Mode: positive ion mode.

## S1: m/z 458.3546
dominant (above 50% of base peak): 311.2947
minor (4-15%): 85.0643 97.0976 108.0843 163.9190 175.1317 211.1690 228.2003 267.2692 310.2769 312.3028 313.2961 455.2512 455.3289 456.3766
Best ion formula, uncertain: C26H49O6+. What was isolated is the M+1 isotope of that ion. Estimated probability 0.79. It comes off at 8.1 min.

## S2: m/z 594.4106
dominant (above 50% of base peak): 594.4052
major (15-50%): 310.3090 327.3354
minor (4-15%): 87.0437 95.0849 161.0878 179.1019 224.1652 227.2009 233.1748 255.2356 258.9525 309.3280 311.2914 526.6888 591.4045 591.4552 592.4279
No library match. Formula candidates: C32H56N3O7+ (53% of fragment height). Small ions: 95.0849 C7H11+, 87.0437 C4H7O2+. It comes off at 9.5 min.

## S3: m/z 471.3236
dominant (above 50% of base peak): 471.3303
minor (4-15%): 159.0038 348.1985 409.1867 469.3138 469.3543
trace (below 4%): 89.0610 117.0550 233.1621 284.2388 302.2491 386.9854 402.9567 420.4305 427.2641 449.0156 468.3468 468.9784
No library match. Formula: undetermined. Small ions: 117.0550 C5H9O3+. It comes off at 10.5 min.

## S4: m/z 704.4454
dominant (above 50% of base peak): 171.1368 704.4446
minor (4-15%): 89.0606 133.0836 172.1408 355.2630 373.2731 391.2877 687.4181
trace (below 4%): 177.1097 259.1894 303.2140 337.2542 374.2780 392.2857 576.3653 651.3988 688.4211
C32H66NO15+; most likely C32H62O15 as [M+NH4]+. No structure assigned. This scan alone may not settle the call. Estimated probability 0.80. It comes off at 5.0 min.
Annotated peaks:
171.1368 C10H19O2+
355.2630 C24H35O2+
373.2731 C24H37O3+
687.4181 C32H63O15+ (NH3 lost)
704.4446 C32H66NO15+ precursor
Ranked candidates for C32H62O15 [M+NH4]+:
CCCCCCCC(=O)OCCOCCOCCOCCOCCOCCOCCOCCOCCOCCOCCOCC(=O)O 0.39
not listed 0.61

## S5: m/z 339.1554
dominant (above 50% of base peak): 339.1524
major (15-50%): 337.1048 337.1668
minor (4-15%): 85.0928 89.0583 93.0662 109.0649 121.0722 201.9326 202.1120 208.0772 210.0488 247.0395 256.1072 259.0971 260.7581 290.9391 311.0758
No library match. Formula: undetermined. Small ions: 109.0649 C7H9O+. It comes off at 3.9 min.

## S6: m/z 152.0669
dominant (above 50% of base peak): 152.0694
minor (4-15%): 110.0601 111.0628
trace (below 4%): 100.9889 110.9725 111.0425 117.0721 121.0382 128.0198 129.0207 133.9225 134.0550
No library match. Formula: undetermined. Losses from the precursor: H2O to 134.0550. It comes off at 1.1 min.

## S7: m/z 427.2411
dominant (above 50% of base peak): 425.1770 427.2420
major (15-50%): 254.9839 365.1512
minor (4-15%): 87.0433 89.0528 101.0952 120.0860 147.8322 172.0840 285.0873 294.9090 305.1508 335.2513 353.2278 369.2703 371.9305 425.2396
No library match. Formula: undetermined. Small ions: 87.0433 C4H7O2+. It comes off at 4.1 min.

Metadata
Organism: Homo sapiens
Instrument: maXis impact HD
Study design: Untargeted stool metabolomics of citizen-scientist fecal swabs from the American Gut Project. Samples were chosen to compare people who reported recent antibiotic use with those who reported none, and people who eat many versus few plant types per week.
Extract: 90% ethanol-water
Material: stool (fecal swab)
Method: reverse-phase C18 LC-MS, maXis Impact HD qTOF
Study: American Gut Phase 1 - Metabolomics
